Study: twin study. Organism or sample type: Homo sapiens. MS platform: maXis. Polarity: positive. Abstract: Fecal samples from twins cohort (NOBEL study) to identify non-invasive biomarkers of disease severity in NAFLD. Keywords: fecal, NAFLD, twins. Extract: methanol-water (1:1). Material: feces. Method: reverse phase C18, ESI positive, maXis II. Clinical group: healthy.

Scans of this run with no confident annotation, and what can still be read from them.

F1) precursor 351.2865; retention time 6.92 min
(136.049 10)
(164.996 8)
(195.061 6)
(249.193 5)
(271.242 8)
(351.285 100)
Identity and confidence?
The ion is C20H40NaO3+. This ion alone may not settle the call.

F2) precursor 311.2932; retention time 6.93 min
(81.065 15)
(93.069 12) C7H9+
(98.104 18)
(109.102 12)
(135.114 28)
(165.163 18) C12H21+
(167.145 19)
(181.158 24) C12H21O+
(199.166 13)
(223.216 15)
(247.239 100) C18H31+ loss of C2H8O2
(248.241 16)
(265.251 93) C18H33O+ loss of C2H6O
(311.294 43) precursor
What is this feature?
C20H39O2+; most likely C20H38O2 as [M+H]+. No structure assigned. Confidence 0.76.

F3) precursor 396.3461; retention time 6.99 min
(86.095 57) C5H12N+
(95.085 6) C7H11+
(96.919 4)
(121.099 7) C9H13+
(123.040 4)
(132.101 100) C6H14NO2+
(135.119 5)
(182.996 4)
(265.245 10)
(266.268 6)
(350.340 14) C23H44NO+ loss of CH2O2
(351.342 6)
(367.188 6)
(396.347 22) precursor
Annotation?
A weak lead: FA 18:1 amide of leucine, C24H45NO3, [M+H]+. This scan alone may not settle the call. Confidence 0.69.

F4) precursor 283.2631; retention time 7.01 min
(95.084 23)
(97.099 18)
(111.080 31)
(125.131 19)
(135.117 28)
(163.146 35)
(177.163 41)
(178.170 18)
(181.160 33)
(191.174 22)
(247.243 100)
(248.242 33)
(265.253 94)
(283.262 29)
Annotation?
The ion is C18H35O2+.

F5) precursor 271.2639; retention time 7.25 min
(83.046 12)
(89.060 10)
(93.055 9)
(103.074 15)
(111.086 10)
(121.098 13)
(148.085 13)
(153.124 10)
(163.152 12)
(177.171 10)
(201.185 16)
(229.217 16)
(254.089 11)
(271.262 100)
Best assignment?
Tentatively Methyl hexadecanoate, CCCCCCCCCCCCCCCC(=O)OC or a related isomer (C17H34O2, [M+H]+).

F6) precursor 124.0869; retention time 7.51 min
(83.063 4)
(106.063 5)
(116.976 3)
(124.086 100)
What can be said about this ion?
The ion is C6H10N3+. This scan alone may not settle the call.

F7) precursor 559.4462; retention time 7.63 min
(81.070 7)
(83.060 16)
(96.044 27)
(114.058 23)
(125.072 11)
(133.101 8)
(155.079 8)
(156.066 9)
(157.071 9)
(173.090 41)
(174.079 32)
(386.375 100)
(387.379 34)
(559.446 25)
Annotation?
Tentative composition C36H61O4+. The selected precursor is its M+2 isotope peak.

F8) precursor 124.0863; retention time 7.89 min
(107.059 7) C6H7N2+ loss of NH3
(112.036 4)
(124.086 100) precursor
What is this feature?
C6H10N3+; most likely C6H9N3 as [M+H]+. No structure assigned. This scan alone may not settle the call. Confidence 0.87.
Structure candidates for C6H9N3 [M+H]+, most likely first: 2-amino-4,6-dimethylpyrimidine, Cc1cc(C)nc(N)n1 0.29; benzene-1,3,5-triamine, Nc1cc(N)cc(N)c1 0.06; none of these 0.65

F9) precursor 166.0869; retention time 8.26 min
(107.058 7)
(120.080 100) C8H10N+ loss of CH2O2
(124.083 5)
Identity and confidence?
C9H12NO2+; most likely C9H11NO2 as [M+H]+. No structure assigned. Confidence 0.77.
Structure candidates for C9H11NO2 [M+H]+, most likely first: Phenylalanine, NC(Cc1ccccc1)C(=O)O 0.27; none of these 0.73

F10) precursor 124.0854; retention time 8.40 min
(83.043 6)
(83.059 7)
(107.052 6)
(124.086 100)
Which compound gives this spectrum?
The ion is C6H10N3+. This scan alone may not settle the call.

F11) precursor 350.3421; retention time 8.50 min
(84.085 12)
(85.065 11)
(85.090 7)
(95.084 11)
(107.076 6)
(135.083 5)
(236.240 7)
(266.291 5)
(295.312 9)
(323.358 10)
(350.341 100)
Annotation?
Tentative composition C23H44NO+. This scan alone may not settle the call.

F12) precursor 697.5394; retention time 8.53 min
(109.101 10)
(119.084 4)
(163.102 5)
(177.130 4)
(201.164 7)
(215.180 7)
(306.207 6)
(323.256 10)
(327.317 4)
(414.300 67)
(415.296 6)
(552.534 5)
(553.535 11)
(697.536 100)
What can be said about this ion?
The ion is C44H73O6+. This ion alone may not settle the call.

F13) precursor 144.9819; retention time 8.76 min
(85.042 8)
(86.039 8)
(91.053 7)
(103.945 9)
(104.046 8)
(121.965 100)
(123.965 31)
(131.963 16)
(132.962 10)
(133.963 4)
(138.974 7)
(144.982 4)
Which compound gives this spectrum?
Reads as inorganic or metal-containing ion. Confidence 0.80.

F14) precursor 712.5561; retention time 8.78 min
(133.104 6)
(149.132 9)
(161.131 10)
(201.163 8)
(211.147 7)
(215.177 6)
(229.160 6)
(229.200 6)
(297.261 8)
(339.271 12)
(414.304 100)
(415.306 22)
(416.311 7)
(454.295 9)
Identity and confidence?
The ion is C44H74NO6+. This scan alone may not settle the call.

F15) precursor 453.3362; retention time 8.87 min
(162.891 3)
(165.086 3)
(173.982 4)
(186.996 3)
(187.038 80) C11H7O3+
(188.039 9)
(205.047 6)
(219.081 3)
(223.094 3)
(248.929 3)
(250.042 3)
(313.259 4)
(395.127 3)
(453.335 100) precursor
What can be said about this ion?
Tentative composition C30H45O3+. This scan alone may not settle the call. Confidence 0.69.
